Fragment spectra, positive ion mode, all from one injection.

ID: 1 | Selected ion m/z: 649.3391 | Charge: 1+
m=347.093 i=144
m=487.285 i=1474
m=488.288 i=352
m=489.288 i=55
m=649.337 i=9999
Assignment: C29H54NaO14+; most likely C29H54O14 as [M+Na]+. No structure assigned. Likely class: Glycerolipids. tR 511 s.
Peaks:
  m/z 649.337 precursor
  m/z 487.285 C23H44NaO9+
  m/z 347.093 C12H20NaO10+

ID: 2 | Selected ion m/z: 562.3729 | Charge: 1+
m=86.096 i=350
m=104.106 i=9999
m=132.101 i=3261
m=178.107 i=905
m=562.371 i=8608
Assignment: Ion formula probably C32H52NO7+. tR 533 s.
Peaks:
  m/z 562.371 precursor
  m/z 178.107 C7H16NO4+
  m/z 132.101 C6H14NO2+
  m/z 104.106 C5H14NO+

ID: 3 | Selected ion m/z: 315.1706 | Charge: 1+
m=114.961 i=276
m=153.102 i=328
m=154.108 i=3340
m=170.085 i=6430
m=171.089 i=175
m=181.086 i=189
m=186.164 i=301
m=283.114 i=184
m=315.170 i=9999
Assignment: Fragments with one fitting formula: 154.108 C6H12N5+, 153.102 C8H13N2O+. tR 558 s.

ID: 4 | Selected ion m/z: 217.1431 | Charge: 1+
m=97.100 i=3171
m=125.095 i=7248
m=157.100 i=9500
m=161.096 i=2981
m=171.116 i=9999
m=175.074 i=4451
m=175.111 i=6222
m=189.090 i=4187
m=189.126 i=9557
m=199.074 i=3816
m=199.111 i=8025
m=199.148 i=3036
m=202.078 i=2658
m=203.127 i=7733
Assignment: C11H21O4+; most likely C11H20O4 as [M+H]+. No structure assigned. tR 484 s.

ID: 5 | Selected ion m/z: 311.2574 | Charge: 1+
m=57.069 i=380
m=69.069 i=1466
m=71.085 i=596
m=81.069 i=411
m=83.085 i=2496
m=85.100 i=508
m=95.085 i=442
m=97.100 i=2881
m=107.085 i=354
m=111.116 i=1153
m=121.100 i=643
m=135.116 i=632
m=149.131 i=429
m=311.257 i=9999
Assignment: C19H35O3+; most likely C19H36O4 as [M+H-H2O]+. No structure assigned. Likely class: Glycerolipids. tR 583 s.
Peaks:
  m/z 311.257 precursor
  m/z 149.131 C11H17+
  m/z 135.116 C10H15+
  m/z 121.100 C9H13+
  m/z 111.116 C8H15+
  m/z 107.085 C8H11+
  m/z 97.100 C7H13+
  m/z 95.085 C7H11+
  m/z 85.100 C6H13+
  m/z 83.085 C6H11+
  m/z 81.069 C6H9+
  m/z 71.085 C5H11+
  m/z 69.069 C5H9+
  m/z 57.069 C4H9+

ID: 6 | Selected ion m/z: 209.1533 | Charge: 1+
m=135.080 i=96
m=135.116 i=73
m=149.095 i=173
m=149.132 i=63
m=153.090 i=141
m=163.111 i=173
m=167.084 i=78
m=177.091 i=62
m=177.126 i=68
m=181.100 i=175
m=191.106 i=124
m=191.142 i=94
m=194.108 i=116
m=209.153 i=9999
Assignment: C13H21O2+; most likely C13H20O2 as [M+H]+. No structure assigned. tR 480 s.
Peaks:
  m/z 209.153 precursor
  m/z 191.142 C13H19O+
  m/z 177.126 C12H17O+
  m/z 163.111 C11H15O+
  m/z 153.090 C9H13O2+
  m/z 149.132 C11H17+
  m/z 149.095 C10H13O+
  m/z 135.116 C10H15+
  m/z 135.080 C9H11O+

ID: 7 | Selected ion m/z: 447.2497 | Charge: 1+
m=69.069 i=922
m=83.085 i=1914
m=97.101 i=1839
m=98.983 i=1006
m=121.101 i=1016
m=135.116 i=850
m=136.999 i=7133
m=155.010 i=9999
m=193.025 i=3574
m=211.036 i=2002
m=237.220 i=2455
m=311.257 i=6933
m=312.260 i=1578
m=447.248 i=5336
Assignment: Ion formula probably C22H40O7P+. Likely class: Glycerophospholipids. tR 597 s.
Peaks:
  m/z 447.248 precursor
  m/z 311.257 C19H35O3+
  m/z 237.220 C16H29O+
  m/z 211.036 C6H12O6P+
  m/z 193.025 C6H10O5P+
  m/z 155.010 C3H8O5P+
  m/z 136.999 C3H6O4P+
  m/z 135.116 C10H15+
  m/z 121.101 C9H13+
  m/z 98.983 H4O4P+
  m/z 97.101 C7H13+
  m/z 83.085 C6H11+
  m/z 69.069 C5H9+

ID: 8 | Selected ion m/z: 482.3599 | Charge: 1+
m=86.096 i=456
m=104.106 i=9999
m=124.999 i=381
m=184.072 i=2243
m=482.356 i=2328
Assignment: Likely the lipid LPC O-16:0 (C24H52NO6P, [M+H]+). tR 571 s.
Peaks:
  m/z 482.356 precursor
  m/z 184.072 C5H15NO4P+
  m/z 104.106 C5H14NO+
  m/z 86.096 C5H12N+

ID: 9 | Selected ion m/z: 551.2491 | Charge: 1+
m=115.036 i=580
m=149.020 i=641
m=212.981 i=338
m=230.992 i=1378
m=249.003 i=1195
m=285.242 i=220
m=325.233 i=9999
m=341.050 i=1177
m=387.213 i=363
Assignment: Likely the lipid SQMG 14:0 (C23H44O11S, [M+Na]+). tR 526 s.
Peaks:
  m/z 341.050 C9H18NaO10S+
  m/z 325.233 C17H34NaO4+
  m/z 249.003 C6H10NaO7S+
  m/z 230.992 C6H8NaO6S+
  m/z 115.036 C3H8NaO3+

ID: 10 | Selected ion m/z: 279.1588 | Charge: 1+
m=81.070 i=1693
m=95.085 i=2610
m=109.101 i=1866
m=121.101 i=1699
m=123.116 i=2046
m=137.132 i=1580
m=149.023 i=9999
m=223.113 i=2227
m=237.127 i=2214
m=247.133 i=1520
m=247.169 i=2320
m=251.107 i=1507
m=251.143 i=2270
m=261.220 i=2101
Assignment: [M+H]+ of C16H22O4; a weak lead is Dibutyl phthalate, CCCCOC(=O)c1ccccc1C(=O)OCCCC or something close to it. Likely class: Benzene and substituted derivatives. tR 585 s.
Possible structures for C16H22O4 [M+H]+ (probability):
  Dibutyl phthalate, CCCCOC(=O)c1ccccc1C(=O)OCCCC: 0.07
  Octyl hydrogen phthalate, CCCCCCCCOC(=O)c1ccccc1C(=O)O: 0.03
  something else: 0.90
Peaks:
  m/z 247.133 C15H19O3+
  m/z 149.023 C8H5O3+
  m/z 137.132 C10H17+
  m/z 123.116 C9H15+
  m/z 121.101 C9H13+
  m/z 109.101 C8H13+
  m/z 95.085 C7H11+
  m/z 81.070 C6H9+

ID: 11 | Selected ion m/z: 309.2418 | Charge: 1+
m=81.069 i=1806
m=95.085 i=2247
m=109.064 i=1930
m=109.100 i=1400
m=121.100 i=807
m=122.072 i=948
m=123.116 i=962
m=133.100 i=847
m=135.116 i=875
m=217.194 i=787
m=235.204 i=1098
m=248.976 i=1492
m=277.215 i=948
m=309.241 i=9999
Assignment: A weak lead: MG 16:2, C19H34O4, [M+H-H2O]+. tR 509 s.
Peaks:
  m/z 309.241 precursor
  m/z 277.215 C18H29O2+
  m/z 235.204 C16H27O+
  m/z 217.194 C16H25+
  m/z 135.116 C10H15+
  m/z 133.100 C10H13+
  m/z 123.116 C9H15+
  m/z 122.072 C8H10O+•
  m/z 121.100 C9H13+
  m/z 109.100 C8H13+
  m/z 109.064 C7H9O+
  m/z 95.085 C7H11+
  m/z 81.069 C6H9+

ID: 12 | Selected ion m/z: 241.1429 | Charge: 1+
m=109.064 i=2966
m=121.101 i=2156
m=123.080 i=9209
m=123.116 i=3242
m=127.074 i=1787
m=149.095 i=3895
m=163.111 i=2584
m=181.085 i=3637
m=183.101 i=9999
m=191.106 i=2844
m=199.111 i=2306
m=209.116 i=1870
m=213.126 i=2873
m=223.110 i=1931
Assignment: C13H21O4+; most likely C13H20O4 as [M+H]+. No structure assigned. tR 415 s.
Peaks:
  m/z 209.116 C12H17O3+
  m/z 191.106 C12H15O2+
  m/z 183.101 C10H15O3+
  m/z 181.085 C10H13O3+
  m/z 163.111 C11H15O+
  m/z 149.095 C10H13O+
  m/z 127.074 C7H11O2+
  m/z 123.116 C9H15+
  m/z 123.080 C8H11O+
  m/z 121.101 C9H13+
  m/z 109.064 C7H9O+

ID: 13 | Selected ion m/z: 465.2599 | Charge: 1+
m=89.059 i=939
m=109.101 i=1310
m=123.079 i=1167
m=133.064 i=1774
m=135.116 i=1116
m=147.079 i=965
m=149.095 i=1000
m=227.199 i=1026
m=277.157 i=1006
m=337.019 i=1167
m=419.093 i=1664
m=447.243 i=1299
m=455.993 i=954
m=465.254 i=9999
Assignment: Ion formula probably C22H42O8P+. Another ion of the same compound would help confirm this. tR 596 s.
Peaks:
  m/z 465.254 precursor
  m/z 227.199 C14H27O2+
  m/z 149.095 C10H13O+
  m/z 147.079 C10H11O+
  m/z 135.116 C10H15+
  m/z 133.064 C9H9O+
  m/z 123.079 C8H11O+
  m/z 109.101 C8H13+
  m/z 89.059 C4H9O2+

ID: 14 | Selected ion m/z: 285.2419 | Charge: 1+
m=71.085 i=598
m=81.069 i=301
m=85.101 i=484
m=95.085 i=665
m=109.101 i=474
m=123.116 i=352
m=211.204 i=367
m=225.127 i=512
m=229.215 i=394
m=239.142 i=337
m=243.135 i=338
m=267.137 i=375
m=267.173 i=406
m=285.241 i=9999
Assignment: Ion formula C17H33O3+; adduct and structure open. tR 514 s.

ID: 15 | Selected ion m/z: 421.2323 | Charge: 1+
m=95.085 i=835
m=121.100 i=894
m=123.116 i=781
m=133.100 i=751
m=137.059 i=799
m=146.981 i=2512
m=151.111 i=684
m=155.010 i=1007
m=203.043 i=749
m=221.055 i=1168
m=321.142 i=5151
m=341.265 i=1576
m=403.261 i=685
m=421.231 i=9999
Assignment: Tentatively Tri(butoxyethyl)phosphate, CCCCOCCOP(=O)(OCCOCCCC)OCCOCCCC (C18H39O7P, [M+Na]+). tR 577 s.
Possible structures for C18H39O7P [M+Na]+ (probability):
  Tri(butoxyethyl)phosphate, CCCCOCCOP(=O)(OCCOCCCC)OCCOCCCC: 0.65
  something else: 0.35
Peaks:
  m/z 421.231 precursor
  m/z 341.265 C18H38NaO4+
  m/z 321.142 C12H27NaO6P+
  m/z 221.055 C6H15NaO5P+
  m/z 203.043 C6H13NaO4P+
  m/z 151.111 C10H15O+
  m/z 146.981 C2H5NaO4P+
  m/z 137.059 C8H9O2+
  m/z 133.100 C10H13+
  m/z 123.116 C9H15+
  m/z 121.100 C9H13+
  m/z 95.085 C7H11+

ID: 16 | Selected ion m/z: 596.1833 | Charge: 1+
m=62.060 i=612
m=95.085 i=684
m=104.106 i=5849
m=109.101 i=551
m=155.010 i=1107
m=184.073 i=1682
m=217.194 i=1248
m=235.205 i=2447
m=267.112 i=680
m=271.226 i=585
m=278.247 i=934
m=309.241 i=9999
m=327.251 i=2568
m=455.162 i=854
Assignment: Fragments with one fitting formula: 109.101 C8H13+, 104.106 C5H14NO+, 95.085 C7H11+, 62.060 C2H8NO+. Often a marker: 104.106 (choline); isomers are possible. tR 487 s.

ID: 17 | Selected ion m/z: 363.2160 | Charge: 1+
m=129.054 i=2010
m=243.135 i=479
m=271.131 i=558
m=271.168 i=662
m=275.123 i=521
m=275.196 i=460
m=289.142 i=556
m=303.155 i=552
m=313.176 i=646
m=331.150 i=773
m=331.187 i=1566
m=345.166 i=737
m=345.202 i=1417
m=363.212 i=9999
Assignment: Fragments with one fitting formula: 129.054 C6H9O3+. tR 482 s.

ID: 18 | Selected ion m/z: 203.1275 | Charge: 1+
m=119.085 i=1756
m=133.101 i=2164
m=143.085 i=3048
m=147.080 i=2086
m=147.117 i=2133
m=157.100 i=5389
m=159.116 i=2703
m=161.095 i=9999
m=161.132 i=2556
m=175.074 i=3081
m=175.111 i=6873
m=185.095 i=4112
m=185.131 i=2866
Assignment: Ion formula probably C10H19O4+. May be an in-source fragment. tR 483 s.

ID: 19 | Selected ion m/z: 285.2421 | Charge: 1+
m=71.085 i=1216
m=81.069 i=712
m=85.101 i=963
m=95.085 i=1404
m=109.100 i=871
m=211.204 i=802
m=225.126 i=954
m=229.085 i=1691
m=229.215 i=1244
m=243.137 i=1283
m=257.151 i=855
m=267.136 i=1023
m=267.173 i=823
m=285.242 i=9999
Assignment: Ion formula C17H33O3+; adduct and structure open. tR 526 s.

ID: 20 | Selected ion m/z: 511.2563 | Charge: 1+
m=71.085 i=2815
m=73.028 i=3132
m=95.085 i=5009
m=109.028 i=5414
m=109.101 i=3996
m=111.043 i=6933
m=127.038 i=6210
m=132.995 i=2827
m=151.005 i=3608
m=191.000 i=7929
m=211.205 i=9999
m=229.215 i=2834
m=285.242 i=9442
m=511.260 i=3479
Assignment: A weak lead: SQMG 14:0, C23H44O11S, [M+H-H2O]+. tR 525 s.
Peaks:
  m/z 511.260 precursor
  m/z 285.242 C17H33O3+
  m/z 229.215 C14H29O2+
  m/z 211.205 C14H27O+
  m/z 191.000 C6H7O5S+
  m/z 151.005 C4H7O4S+
  m/z 132.995 C4H5O3S+
  m/z 127.038 C6H7O3+
  m/z 111.043 C6H7O2+
  m/z 109.101 C8H13+
  m/z 109.028 C6H5O2+
  m/z 95.085 C7H11+
  m/z 73.028 C3H5O2+
  m/z 71.085 C5H11+

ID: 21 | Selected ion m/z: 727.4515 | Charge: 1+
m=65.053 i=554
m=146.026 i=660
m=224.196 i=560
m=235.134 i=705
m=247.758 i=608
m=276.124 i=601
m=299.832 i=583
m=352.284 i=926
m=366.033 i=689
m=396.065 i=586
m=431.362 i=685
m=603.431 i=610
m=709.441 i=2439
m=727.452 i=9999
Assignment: Ion formula probably C41H63N2O9+. This scan alone may not settle the call. tR 442 s.

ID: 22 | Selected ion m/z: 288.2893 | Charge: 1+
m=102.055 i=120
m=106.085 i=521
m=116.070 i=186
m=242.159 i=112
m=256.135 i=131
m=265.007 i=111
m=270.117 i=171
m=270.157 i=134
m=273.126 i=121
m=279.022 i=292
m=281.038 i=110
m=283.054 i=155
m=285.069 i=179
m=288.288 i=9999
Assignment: Ion formula C17H38NO2+; adduct and structure open. tR 454 s.

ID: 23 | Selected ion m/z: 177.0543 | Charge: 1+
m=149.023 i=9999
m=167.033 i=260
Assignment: Ion formula C10H9O3+; adduct and structure open. tR 466 s.
Possible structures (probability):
  Monoethyl phthalate, CCOC(=O)c1ccccc1C(=O)O as [M+H-H2O]+: 0.30
  3,4-dihydro-2-benzoxepine-1,5-dione, O=C1CCOC(=O)c2ccccc21 as [M+H]+: 0.04
  something else: 0.66
Peaks:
  m/z 149.023 C8H5O3+

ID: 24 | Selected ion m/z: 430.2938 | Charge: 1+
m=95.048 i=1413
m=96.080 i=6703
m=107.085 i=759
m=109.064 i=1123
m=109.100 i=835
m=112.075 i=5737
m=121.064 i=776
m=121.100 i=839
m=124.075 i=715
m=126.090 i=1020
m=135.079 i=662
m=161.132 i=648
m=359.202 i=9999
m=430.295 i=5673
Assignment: Ion formula C26H40NO4+; adduct and structure open. This scan alone may not settle the call. tR 417 s.
Peaks:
  m/z 430.295 precursor
  m/z 161.132 C12H17+
  m/z 135.079 C9H11O+
  m/z 126.090 C7H12NO+
  m/z 124.075 C7H10NO+
  m/z 121.100 C9H13+
  m/z 121.064 C8H9O+
  m/z 112.075 C6H10NO+
  m/z 109.100 C8H13+
  m/z 109.064 C7H9O+
  m/z 107.085 C8H11+
  m/z 96.080 C6H10N+
  m/z 95.048 C6H7O+

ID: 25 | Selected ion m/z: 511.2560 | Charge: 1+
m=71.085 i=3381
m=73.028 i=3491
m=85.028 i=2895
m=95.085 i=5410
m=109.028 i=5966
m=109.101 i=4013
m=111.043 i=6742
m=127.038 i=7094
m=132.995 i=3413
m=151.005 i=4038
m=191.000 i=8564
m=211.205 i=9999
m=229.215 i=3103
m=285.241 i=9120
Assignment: A weak lead: SQMG 14:0, C23H44O11S, [M+H-H2O]+. tR 533 s.
Peaks:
  m/z 285.241 C17H33O3+
  m/z 229.215 C14H29O2+
  m/z 211.205 C14H27O+
  m/z 191.000 C6H7O5S+
  m/z 151.005 C4H7O4S+
  m/z 132.995 C4H5O3S+
  m/z 127.038 C6H7O3+
  m/z 111.043 C6H7O2+
  m/z 109.101 C8H13+
  m/z 109.028 C6H5O2+
  m/z 95.085 C7H11+
  m/z 85.028 C4H5O2+
  m/z 73.028 C3H5O2+
  m/z 71.085 C5H11+

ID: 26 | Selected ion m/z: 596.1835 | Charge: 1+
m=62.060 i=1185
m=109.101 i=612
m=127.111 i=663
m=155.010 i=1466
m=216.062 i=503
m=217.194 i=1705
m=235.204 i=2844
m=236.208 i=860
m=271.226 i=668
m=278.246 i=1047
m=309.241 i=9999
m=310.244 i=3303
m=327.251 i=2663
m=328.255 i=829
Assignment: Fragments with one fitting formula: 127.111 C8H15O+, 109.101 C8H13+, 62.060 C2H8NO+. tR 485 s.

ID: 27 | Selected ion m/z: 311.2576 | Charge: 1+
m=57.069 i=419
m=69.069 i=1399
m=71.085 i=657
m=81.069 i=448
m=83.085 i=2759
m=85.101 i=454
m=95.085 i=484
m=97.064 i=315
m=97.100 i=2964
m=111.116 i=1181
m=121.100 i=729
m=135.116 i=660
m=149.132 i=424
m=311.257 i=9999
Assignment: C19H35O3+; most likely C19H36O4 as [M+H-H2O]+. No structure assigned. Likely class: Glycerolipids. tR 581 s.
Peaks:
  m/z 311.257 precursor
  m/z 149.132 C11H17+
  m/z 135.116 C10H15+
  m/z 121.100 C9H13+
  m/z 111.116 C8H15+
  m/z 97.100 C7H13+
  m/z 97.064 C6H9O+
  m/z 95.085 C7H11+
  m/z 85.101 C6H13+
  m/z 83.085 C6H11+
  m/z 81.069 C6H9+
  m/z 71.085 C5H11+
  m/z 69.069 C5H9+
  m/z 57.069 C4H9+

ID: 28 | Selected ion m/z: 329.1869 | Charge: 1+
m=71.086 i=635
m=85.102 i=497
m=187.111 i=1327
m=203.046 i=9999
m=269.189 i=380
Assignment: Candidate ion formulas, none certain: C22H26NaO+ 0.13. tR 599 s.

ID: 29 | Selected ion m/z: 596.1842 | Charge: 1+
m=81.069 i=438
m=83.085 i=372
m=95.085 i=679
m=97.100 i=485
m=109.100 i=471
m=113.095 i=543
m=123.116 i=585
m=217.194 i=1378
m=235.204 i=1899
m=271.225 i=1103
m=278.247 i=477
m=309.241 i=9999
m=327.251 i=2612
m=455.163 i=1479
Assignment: Mass differences fit C2H8NO4P to 455.163. Fragments with one fitting formula: 123.116 C9H15+, 95.085 C7H11+. tR 473 s.

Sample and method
Source given for the study: environmental samples
Mass spectrometer: LTQ Orbitrap Elite
Site: Imperial Beach
Extract: PPL solid-phase extraction
Latitude and longitude as deposited: 32.58 N, 117.14 W
Setting: pier ocean water
Method: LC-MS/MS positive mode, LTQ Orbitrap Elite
Material: seawater or river water
Dataset: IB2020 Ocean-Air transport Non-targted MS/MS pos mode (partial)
